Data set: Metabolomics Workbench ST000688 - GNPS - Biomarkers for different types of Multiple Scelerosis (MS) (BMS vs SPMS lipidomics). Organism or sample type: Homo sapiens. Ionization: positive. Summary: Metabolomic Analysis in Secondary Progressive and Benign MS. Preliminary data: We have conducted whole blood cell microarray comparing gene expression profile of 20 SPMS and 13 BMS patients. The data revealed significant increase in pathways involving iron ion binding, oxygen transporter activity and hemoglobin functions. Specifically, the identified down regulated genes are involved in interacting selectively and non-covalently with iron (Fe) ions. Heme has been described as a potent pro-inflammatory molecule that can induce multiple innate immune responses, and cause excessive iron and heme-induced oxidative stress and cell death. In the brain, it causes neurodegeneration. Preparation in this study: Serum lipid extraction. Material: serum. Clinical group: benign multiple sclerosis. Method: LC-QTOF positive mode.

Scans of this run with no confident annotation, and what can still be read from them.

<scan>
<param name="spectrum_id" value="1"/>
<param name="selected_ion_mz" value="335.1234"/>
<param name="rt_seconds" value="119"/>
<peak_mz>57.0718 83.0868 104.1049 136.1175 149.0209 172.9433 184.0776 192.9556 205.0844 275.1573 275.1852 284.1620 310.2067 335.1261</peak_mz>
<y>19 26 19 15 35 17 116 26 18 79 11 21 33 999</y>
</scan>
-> Best ion formula, uncertain: C19H20NaO4+. Another ion of the same compound would help confirm this.

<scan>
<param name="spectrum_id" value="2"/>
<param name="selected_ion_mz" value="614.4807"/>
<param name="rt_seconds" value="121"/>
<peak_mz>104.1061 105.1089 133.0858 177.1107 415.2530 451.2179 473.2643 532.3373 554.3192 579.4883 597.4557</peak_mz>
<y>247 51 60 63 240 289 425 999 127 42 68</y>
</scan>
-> Composition C31H68NO10+; not identified further.

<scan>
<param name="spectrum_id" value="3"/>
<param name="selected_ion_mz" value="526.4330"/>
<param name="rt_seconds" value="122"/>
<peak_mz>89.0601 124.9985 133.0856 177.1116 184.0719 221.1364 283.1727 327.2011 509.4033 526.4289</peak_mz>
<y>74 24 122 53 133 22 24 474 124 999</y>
<annotation>"" "" "" "" "C9H12O4+•" "" "C12H27O7+" "C14H31O8+" "C27H57O8+ loss of NH3" "C27H60NO8+ precursor"</annotation>
</scan>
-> C27H60NO8+; most likely C27H56O8 as [M+NH4]+. No structure assigned. Likely class: Organooxygen compounds.

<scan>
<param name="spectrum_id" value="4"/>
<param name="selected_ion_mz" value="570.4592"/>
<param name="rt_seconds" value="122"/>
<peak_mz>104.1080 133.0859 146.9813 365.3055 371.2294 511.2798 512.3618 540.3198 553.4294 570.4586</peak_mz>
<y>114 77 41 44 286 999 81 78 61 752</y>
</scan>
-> Composition C29H64NO9+; not identified further. This scan alone may not settle the call.

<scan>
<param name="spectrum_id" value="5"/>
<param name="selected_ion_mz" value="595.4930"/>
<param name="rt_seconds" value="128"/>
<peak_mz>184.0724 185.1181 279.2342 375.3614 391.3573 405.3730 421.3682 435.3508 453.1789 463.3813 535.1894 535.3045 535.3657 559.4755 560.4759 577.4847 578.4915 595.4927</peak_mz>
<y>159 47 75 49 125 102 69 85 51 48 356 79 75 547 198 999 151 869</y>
<annotation>"C9H12O4+•" "" "" "C26H47O+" "C26H47O2+" "C27H49O2+" "C27H49O3+" "" "" "" "" "" "" "" "" "C36H65O5+ loss of H2O" "C36H66O5+•" "C36H67O6+ precursor"</annotation>
</scan>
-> Best ion formula, uncertain: C36H67O6+.

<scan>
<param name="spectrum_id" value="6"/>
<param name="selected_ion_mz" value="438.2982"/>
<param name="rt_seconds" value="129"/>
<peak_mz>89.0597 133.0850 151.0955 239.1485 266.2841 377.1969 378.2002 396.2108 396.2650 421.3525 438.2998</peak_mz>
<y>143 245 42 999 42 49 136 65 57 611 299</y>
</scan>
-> Best ion formula, uncertain: C21H45NO6P+.

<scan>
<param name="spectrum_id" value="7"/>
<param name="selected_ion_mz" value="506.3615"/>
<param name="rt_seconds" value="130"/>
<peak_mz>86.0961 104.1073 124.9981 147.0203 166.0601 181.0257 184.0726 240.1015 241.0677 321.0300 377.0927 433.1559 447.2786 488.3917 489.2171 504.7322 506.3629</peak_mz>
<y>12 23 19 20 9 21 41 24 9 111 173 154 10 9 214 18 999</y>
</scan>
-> Best ion formula, uncertain: C26H53NO6P+.

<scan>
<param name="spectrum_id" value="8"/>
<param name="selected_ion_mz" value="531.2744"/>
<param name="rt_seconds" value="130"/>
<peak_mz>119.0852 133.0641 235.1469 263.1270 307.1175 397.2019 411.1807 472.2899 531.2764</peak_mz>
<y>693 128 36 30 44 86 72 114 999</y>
<annotation>"C9H11+" "C9H9O+" "C18H19+" "C15H19O4+" "C16H19O6+" "C24H29O5+" "C24H27O6+" "" "C33H39O6+ precursor"</annotation>
</scan>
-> Best ion formula, uncertain: C33H39O6+. Another ion of the same compound would help confirm this.

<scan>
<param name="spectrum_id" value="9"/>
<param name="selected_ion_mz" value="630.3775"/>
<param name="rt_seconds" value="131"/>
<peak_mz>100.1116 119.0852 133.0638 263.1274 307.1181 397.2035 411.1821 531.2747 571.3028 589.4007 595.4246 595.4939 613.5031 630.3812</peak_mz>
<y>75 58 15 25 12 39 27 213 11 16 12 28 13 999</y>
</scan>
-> Fragments with one fitting formula: 119.0852 C9H11+, 100.1116 C6H14N+.

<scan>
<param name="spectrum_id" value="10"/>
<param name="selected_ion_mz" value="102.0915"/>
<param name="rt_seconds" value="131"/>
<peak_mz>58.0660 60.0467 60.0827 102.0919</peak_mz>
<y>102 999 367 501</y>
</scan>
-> Best ion formula, uncertain: C5H12NO+.

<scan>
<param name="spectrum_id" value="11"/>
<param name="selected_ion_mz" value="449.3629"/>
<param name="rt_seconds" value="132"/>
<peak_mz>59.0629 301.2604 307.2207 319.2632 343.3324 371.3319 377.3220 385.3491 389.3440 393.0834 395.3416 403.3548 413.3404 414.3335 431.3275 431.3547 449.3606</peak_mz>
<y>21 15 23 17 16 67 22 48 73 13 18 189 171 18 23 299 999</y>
<annotation>"" "" "" "C21H35O2+" "C25H43+" "C26H43O+ loss of C2H6O3" "" "" "" "" "" "C27H47O2+ loss of CH2O2" "C28H45O2+ loss of 2 H2O" "" "" "" "C28H49O4+ precursor"</annotation>
</scan>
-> Best ion formula, uncertain: C28H49O4+. Another ion of the same compound would help confirm this.

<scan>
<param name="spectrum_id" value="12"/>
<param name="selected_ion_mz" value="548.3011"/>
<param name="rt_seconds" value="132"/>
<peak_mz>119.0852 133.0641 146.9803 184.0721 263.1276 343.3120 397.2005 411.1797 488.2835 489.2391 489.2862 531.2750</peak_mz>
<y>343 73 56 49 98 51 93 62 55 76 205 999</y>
<annotation>"C9H11+" "C9H9O+" "" "" "C15H19O4+" "" "C24H29O5+" "C24H27O6+" "" "" "C31H39NO4+•" "C33H39O6+ loss of NH3"</annotation>
</scan>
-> Best ion formula, uncertain: C33H42NO6+. This scan alone may not settle the call.

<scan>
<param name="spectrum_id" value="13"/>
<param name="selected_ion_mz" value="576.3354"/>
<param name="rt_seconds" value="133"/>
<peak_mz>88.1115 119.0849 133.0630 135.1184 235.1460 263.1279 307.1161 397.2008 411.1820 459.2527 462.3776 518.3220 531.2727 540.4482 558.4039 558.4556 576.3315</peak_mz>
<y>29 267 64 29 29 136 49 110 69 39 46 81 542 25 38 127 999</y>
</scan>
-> Losses from the precursor: C2H7N to 531.2727. Fragments with one fitting formula: 119.0849 C9H11+, 88.1115 C5H14N+.

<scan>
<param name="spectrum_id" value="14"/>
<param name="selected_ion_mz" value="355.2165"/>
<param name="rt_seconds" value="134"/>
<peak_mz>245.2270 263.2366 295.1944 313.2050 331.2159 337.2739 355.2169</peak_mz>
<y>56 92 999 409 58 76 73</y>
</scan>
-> Losses from the precursor: C2H2O to 313.2050, C2H4O2 to 295.1944. Ranked ion formulas (unconfirmed): C17H31N4O2S+ (75% of fragment height).

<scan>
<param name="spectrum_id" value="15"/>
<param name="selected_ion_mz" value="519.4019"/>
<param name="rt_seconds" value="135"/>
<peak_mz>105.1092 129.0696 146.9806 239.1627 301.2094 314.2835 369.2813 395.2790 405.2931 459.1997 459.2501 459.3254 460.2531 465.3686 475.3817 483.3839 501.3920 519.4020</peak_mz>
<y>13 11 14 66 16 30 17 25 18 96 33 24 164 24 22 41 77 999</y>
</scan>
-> Losses from the precursor: 3 H2O to 465.3686. Fragments with one fitting formula: 129.0696 C10H9+.
